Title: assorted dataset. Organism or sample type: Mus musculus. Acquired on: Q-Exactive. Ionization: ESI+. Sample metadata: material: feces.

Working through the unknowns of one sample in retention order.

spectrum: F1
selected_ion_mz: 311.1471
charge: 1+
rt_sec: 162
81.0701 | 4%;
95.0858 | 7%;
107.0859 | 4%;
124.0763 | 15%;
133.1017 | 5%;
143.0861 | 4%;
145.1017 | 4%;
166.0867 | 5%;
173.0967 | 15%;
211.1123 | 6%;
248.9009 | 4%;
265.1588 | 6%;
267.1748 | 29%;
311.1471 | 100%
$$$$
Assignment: Tentative composition C14H24NaO6+. This spectrum alone may not be enough to confirm it.

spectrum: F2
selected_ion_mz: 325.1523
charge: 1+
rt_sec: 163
69.0704 | 6% = C5H9+;
81.0701 | 8% = C6H9+;
84.0810 | 7% = C5H10N+;
86.0966 | 9% = C5H12N+;
95.0856 | 10% = C7H11+;
107.0859 | 6% = C8H11+;
110.0716 | 14%;
115.0216 | 7%;
146.0581 | 18% = C7H9NNaO+;
160.0759 | 9% = C10H10NO+;
163.0392 | 13% = C9H7O3+;
202.0847 | 100% = C10H13NNaO2+;
203.0881 | 10%;
289.1803 | 8%
$$$$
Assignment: Tentative composition C17H22N2NaO3+.

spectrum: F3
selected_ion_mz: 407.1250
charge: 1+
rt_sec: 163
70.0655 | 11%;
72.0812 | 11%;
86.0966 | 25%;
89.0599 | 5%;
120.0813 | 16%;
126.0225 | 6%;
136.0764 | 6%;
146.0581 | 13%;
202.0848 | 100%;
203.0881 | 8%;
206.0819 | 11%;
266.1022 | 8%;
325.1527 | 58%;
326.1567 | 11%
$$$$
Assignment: Small ions: 136.0764 C8H10NO+, 120.0813 C8H10N+, 89.0599 C4H9O2+, 86.0966 C5H12N+, 72.0812 C4H10N+, 70.0655 C4H8N+. Possible markers: 120.0813 (phenylalanine immonium).

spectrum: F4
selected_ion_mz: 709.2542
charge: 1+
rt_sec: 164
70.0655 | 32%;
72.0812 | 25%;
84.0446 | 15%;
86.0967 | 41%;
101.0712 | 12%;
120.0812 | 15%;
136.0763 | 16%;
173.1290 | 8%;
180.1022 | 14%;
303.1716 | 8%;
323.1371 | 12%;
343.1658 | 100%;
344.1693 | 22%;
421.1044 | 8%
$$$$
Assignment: Small ions: 173.1290 C8H17N2O2+, 136.0763 C8H10NO+, 120.0812 C8H10N+, 101.0712 C4H9N2O+, 86.0967 C5H12N+, 84.0446 C4H6NO+, 72.0812 C4H10N+, 70.0655 C4H8N+. Possible markers: 136.0763 (tyrosine immonium), 86.0967 (leucine or isoleucine immonium), 70.0655 (proline immonium).

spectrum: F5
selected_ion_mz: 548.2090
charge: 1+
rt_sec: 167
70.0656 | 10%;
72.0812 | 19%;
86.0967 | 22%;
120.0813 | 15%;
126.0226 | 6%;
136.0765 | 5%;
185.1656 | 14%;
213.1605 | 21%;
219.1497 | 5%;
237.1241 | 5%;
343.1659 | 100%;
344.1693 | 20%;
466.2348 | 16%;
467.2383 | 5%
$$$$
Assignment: Small ions: 120.0813 C8H10N+, 86.0967 C5H12N+, 72.0812 C4H10N+, 70.0656 C4H8N+. Possible markers: 86.0967 (leucine or isoleucine immonium).

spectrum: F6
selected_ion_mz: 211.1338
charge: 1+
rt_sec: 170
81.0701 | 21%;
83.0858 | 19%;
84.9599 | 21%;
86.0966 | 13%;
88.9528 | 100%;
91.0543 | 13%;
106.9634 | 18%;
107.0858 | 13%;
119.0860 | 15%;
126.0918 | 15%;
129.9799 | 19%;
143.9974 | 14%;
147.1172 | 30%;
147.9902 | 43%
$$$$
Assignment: Losses from the precursor: CH2O2 + H2O to 147.1172. Small ions: 147.1172 C11H15+, 119.0860 C9H11+, 107.0858 C8H11+, 91.0543 C7H7+, 86.0966 C5H12N+, 83.0858 C6H11+, 81.0701 C6H9+.

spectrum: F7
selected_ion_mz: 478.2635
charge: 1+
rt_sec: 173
72.0811 | 13% = C4H10N+;
86.0966 | 25% = C5H12N+;
119.0859 | 13% = C9H11+;
126.0225 | 100% = C2H8NO3S+;
133.1018 | 18% = C10H13+;
208.0644 | 20% = C7H14NO4S+;
211.1488 | 14% = C16H19+;
225.1643 | 16% = C17H21+;
229.1593 | 18% = C16H21O+;
243.1747 | 20% = C17H23O+;
335.2375 | 30% = C24H31O+;
353.2480 | 51% = C24H33O2+;
354.2511 | 14%;
478.2630 | 31% = precursor
$$$$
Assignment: Likely CC(CCC(=O)NCCS(=O)(=O)O)C1CCC2C3C(O)CC4CC(=O)CCC4(C)C3CC(O)C12C or a close isomer (C26H43NO7S, [M+H-2H2O]+). Likely class: Steroids and steroid derivatives.

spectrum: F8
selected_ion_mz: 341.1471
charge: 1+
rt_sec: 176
59.0497 | 7% = C3H7O+;
72.0812 | 7% = C4H10N+;
86.0966 | 6% = C5H12N+;
95.0857 | 6% = C7H11+;
107.0858 | 5% = C8H11+;
115.0216 | 5%;
131.0710 | 9% = C6H11O3+;
137.0604 | 8% = C8H9O2+;
202.0850 | 10% = C10H13NNaO2+;
217.0714 | 57% = C10H12NNaO3+•;
218.0747 | 5%;
313.1521 | 5% = C16H22N2NaO3+ (loss of CO);
325.1526 | 5%;
341.1478 | 100% = precursor
$$$$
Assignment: Tentative composition C17H22N2NaO4+. This ion alone may not settle the call.
